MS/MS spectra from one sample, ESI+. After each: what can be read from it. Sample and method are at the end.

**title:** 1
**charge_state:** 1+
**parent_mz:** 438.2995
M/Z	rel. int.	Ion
109.1009	55	C8H13+
121.1034	31
123.1174	110
135.0781	32
155.0833	33
170.0941	38
212.1043	44
214.0853	925	C13H12NO2+
228.0644	82	C13H10NO3+
228.1006	105	C14H14NO2+
240.1011	1000	C15H14NO2+
280.1353	58
Interpretation: Likely formula C28H39NO3 ([M+H]+, ion C28H40NO3+). tR 15.2 min.

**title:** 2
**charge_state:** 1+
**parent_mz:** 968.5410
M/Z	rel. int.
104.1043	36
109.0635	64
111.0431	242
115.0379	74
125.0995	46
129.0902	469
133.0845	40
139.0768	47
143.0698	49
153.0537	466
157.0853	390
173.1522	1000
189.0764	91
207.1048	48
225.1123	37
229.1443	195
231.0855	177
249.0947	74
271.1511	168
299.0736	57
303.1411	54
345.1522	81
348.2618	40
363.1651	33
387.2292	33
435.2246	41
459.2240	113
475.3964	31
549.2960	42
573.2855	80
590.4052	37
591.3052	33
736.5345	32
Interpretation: Small ions: 157.0853 C8H13O3+, 153.0537 C8H9O3+, 129.0902 C7H13O2+, 115.0379 C5H7O3+. tR 15.0 min.

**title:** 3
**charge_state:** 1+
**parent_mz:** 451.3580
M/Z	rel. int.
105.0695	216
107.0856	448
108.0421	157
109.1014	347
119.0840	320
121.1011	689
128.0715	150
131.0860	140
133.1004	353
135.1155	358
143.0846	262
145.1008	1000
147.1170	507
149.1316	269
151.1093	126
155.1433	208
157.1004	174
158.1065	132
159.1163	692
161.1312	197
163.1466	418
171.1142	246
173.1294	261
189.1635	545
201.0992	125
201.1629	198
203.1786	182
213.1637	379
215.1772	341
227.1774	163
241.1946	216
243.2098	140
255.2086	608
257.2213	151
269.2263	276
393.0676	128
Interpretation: Small ions: 161.1312 C12H17+, 159.1163 C12H15+, 157.1004 C12H13+, 149.1316 C11H17+, 145.1008 C11H13+, 143.0846 C11H11+, 105.0695 C8H9+. tR 15.0 min.

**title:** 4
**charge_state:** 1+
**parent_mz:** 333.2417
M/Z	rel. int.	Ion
105.0695	160	C8H9+
107.0850	1000	C8H11+
108.0860	188
121.0994	137
123.1140	87
125.0575	35
129.0672	161
131.0834	216
135.1183	215
145.0641	263	C10H9O+
145.1011	656	C11H13+
147.1144	406
149.0974	166
157.1002	553	C12H13+
159.0745	151
161.0946	194	C11H13O+
172.1239	107	C13H16+•
173.1323	305	C13H17+
175.1489	174
179.0825	62
204.0861	56
215.1417	135	C15H19O+
232.1707	104
244.0863	197
247.1203	75
Interpretation: Likely formula C21H32O3 ([M+H]+, ion C21H33O3+). tR 15.2 min.
Chance of each structure for C21H32O3 [M+H]+: Alfaxalone, CC(=O)C1CCC2C3CCC4CC(O)CCC4(C)C3C(=O)CC12C: 0.24 | 17alpha-hydroxypregnenolone, CC(=O)C1(O)CCC2C3CC=C4CC(O)CCC4(C)C3CCC21C: 0.15 | CC(=O)OC1CCC2C3CCC4=CC(O)CCC4(C)C3CCC12C: 0.09 | 21-Hydroxypregnenolone, CC12CCC(O)CC1=CCC1C2CCC2(C)C(C(=O)CO)CCC12: 0.09 | CC12CCC(O)CC1=CCC1C2CCC2(C)C1CCC21OCCO1: 0.04 | other: 0.39

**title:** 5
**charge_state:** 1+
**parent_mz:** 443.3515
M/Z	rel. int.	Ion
105.0695	76	C8H9+
107.0840	116	C8H11+
108.0878	66
109.0990	263
110.0647	55
110.1038	57
111.1145	48
119.0840	193	C9H11+
121.1005	132
122.1027	71
123.0782	111
123.1165	69	C9H15+
132.0855	47
133.1005	66
137.0952	436	C9H13O+
137.1310	80	C10H17+
141.1274	66	C9H17O+
148.0881	54
149.0952	177	C10H13O+
151.0750	102	C9H11O2+
155.1391	43
162.1340	53
165.0910	1000	C10H13O2+
167.1392	68
168.0929	44
173.1328	145
177.0909	149	C11H13O2+
183.1166	75	C14H15+
187.1105	69	C13H15O+
187.1472	44	C14H19+
191.1030	47
193.1115	90
203.1762	67
205.1199	124
212.1189	47
229.1935	59	C17H25+
Interpretation: Likely formula C29H46O3 ([M+H]+, ion C29H47O3+). tR 15.1 min.

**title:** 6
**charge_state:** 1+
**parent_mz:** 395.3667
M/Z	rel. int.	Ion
105.0696	897	C8H9+
107.0849	491	C8H11+
109.0999	392	C8H13+
111.1145	89
117.0702	509	C9H9+
119.0841	737	C9H11+
121.1007	812
123.1166	569	C9H15+
130.0773	186	C10H10+•
131.0862	1000
133.0999	879
135.1145	172
137.1313	214	C10H17+
139.1110	193
142.0734	140
143.0847	211	C11H11+
145.1007	716	C11H13+
147.1162	728	C11H15+
149.1321	203	C11H17+
155.0831	491
157.0998	765	C12H13+
159.1136	630
161.1288	94
171.1142	557
177.1620	92	C13H21+
184.1232	86
185.1003	115
185.1285	111
189.1294	76
193.1249	108
198.1390	76
199.1478	201	C15H19+
213.1636	176	C16H21+
241.1945	112	C18H25+
254.2030	251
255.1352	126
Interpretation: Likely formula C29H50O2 ([M+H-2H2O]+, ion C29H47+). tR 15.0 min.

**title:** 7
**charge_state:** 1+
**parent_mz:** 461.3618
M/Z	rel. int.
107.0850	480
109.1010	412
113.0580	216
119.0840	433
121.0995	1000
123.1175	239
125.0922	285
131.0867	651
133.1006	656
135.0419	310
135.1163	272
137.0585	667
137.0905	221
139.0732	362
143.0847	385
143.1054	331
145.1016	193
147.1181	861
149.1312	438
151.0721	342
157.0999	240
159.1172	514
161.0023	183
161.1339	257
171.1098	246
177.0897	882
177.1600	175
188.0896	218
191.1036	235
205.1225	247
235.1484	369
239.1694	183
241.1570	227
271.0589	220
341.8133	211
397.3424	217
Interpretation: Tentative composition C29H49O4+. tR 14.9 min.

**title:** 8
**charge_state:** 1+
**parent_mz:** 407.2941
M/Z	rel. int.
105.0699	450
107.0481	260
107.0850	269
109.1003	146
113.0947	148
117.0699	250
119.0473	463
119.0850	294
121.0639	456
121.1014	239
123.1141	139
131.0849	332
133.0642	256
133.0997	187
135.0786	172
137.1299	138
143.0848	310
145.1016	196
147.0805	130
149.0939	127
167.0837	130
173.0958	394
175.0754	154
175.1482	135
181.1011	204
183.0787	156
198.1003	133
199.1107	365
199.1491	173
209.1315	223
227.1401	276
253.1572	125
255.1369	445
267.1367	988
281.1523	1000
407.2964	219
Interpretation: Small ions: 143.0848 C11H11+, 131.0849 C10H11+, 121.0639 C8H9O+, 119.0850 C9H11+, 109.1003 C8H13+, 107.0850 C8H11+, 105.0699 C8H9+. tR 15.0 min.

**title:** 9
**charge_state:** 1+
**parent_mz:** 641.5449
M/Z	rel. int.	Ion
107.0851	35
109.1012	42	C8H13+
113.0580	49
115.0857	1000	C5H11N2O+
116.0702	213	C5H10NO2+
117.0688	34
121.1004	87
123.0786	42
125.0960	32
133.0646	35
133.1006	161
135.1154	72	C10H15+
137.1330	61
138.1371	52
149.1277	42	C6H17N2O2+
159.0783	49
159.1158	63	C12H15+
163.1457	52
176.1199	35
179.1060	53	C11H15O2+
183.1160	37
191.1410	36
233.2240	32
237.1846	44	C15H25O2+
263.1433	33
267.0665	48
268.2601	39
279.1960	58
287.1247	38
366.2993	82	C22H40NO3+
373.1954	37
Interpretation: Tentative composition C37H73N2O6+. tR 15.2 min.

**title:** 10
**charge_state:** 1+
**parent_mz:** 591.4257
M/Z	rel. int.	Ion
105.0695	35
107.0491	83	C7H7O+
107.0852	229	C8H11+
109.0256	56
109.0640	64	C7H9O+
109.1009	150	C8H13+
111.1145	51
119.0845	32
121.0996	98
133.1010	94
135.1179	48
145.0989	75
149.1311	44	C11H17+
153.1263	55	C10H17O+
157.1005	169	C12H13+
159.1170	65	C12H15+
161.1339	32
163.1135	35
163.1493	82
171.1143	41
173.1308	50	C13H17+
177.1642	48
181.1010	41	C14H13+
191.1410	36
229.1554	43
240.1326	35
303.1732	41	C22H23O+
411.3601	1000	C29H47O+
459.2174	60
487.2507	46
531.2387	130
534.2576	34
547.2676	34
Interpretation: Tentative composition C35H59O7+. tR 15.1 min.

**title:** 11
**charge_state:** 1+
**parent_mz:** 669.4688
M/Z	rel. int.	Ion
107.0454	39	C5H8NaO+
108.0421	52
109.0975	68
121.0994	48
133.1005	71
135.1152	90	C10H15+
137.0581	61	C8H9O2+
138.1004	51
151.1093	44	C8H16NaO+
157.1004	60	C12H13+
159.1167	187	C12H15+
161.1304	69
167.0681	83
175.1470	69	C13H19+
187.1479	59	C14H19+
189.1617	151
197.0777	40	C8H14NaO4+
198.0535	109
208.1011	57
209.1497	74	C11H22NaO2+
211.0550	104
215.1823	69
243.2085	55
263.2324	43	C16H32NaO+
289.1786	63	C18H25O3+
317.2084	80	C20H29O3+
319.2221	129	C18H32NaO3+
331.2220	67	C19H32NaO3+
333.2390	71	C19H34NaO3+
373.2346	53	C23H33O4+
375.2481	61	C21H36NaO4+
381.2336	53
411.3286	49
525.2754	68
651.4208	46
669.4661	1000	C39H66NaO7+ (precursor)
Interpretation: Tentative composition C39H66NaO7+. tR 15.2 min.

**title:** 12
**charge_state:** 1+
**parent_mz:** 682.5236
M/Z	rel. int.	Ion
107.0855	236	C8H11+
109.0649	195	C7H9O+
109.0998	631	C8H13+
111.0451	145
119.0855	238	C9H11+
123.0782	119
123.1162	212	C9H15+
125.0574	83
125.0960	158	C8H13O+
133.1006	367
135.1155	108	C10H15+
137.0586	86	C8H9O2+
147.1145	369
149.0941	161
149.1312	200	C11H17+
155.1055	199	C9H15O2+
159.1164	149	C12H15+
161.1312	112	C12H17+
165.0899	93	C10H13O2+
167.0718	76
183.1175	111
185.1332	80
189.1635	133	C14H21+
197.1338	145
229.1438	318
257.1826	83
263.2360	122	C18H31O+
265.1774	81
269.1757	82
275.2014	314
337.2722	1000	C21H37O3+
433.3314	69
491.3708	122	C30H51O5+
502.4004	74
531.4026	76
571.4409	90
Interpretation: Tentative composition C39H72NO8+. tR 15.2 min.

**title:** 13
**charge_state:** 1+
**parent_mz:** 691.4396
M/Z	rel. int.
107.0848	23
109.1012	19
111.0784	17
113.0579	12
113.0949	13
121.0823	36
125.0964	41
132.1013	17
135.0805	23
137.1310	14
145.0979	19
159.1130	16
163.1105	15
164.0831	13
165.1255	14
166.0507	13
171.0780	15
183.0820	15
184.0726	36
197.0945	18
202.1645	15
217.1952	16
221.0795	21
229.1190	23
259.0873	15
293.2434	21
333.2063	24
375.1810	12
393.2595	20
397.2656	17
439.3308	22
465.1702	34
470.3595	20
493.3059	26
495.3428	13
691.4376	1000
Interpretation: Small ions: 132.1013 C6H14NO2+, 109.1012 C8H13+, 107.0848 C8H11+. tR 15.2 min.

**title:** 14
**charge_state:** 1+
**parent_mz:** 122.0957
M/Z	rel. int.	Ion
103.0523	55
106.0643	1000	C7H8N+ loss of CH4
107.0710	330
118.0638	72
120.0795	251
122.0974	234
Interpretation: Tentatively N,N-Dimethylaniline, CN(C)c1ccccc1 (C8H11N, [M+H]+). Class: Pyridines and derivatives. tR 15.0 min.
Chance of each structure for C8H11N [M+H]+: N,N-Dimethylaniline, CN(C)c1ccccc1: 0.58 | 2,4,6-Trimethylpyridine, Cc1cc(C)nc(C)c1: 0.05 | other: 0.37

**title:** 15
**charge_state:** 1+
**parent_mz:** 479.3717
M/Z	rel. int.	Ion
101.0582	145
105.0696	415	C8H9+
107.0851	1000	C8H11+
109.1014	525	C8H13+
119.0842	225	C9H11+
121.1010	708
123.1171	235	C9H15+
125.0599	184	C7H9O2+
125.0964	249	C8H13O+
127.0740	542	C7H11O2+
129.0554	189
131.0853	450	C10H11+
133.1006	553
135.1152	391	C10H15+
137.0582	428	C8H9O2+
137.1301	156
145.1014	299	C11H13+
147.1160	324	C11H15+
149.1312	692	C11H17+
151.1096	153
151.1455	213
159.1152	155	C12H15+
161.1297	140
163.1457	206
165.0876	245
167.1253	147
167.1396	248
175.1488	321
177.1643	147
201.1609	115
203.1782	124	C15H23+
245.1894	135	C17H25O+
251.2017	151
281.2270	113
305.2223	117
425.3356	113
Interpretation: Tentative composition C29H51O5+. tR 15.1 min.

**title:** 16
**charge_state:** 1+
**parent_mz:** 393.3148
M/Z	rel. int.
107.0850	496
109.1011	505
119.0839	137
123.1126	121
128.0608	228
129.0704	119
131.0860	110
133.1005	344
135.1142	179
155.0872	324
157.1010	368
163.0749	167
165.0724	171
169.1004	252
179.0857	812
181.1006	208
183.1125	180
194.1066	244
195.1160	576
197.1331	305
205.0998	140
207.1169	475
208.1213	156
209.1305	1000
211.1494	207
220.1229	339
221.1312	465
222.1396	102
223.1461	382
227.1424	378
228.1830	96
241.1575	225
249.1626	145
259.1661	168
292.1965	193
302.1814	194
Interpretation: Small ions: 169.1004 C13H13+, 109.1011 C8H13+, 107.0850 C8H11+. tR 15.0 min.

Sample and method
Source: Oldenlandia diffusa
Acquired on: 6545 Q-TOF LC/MS
Preparation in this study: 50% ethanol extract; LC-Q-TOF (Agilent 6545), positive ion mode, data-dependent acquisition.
Extract: 50% ethanol
Material: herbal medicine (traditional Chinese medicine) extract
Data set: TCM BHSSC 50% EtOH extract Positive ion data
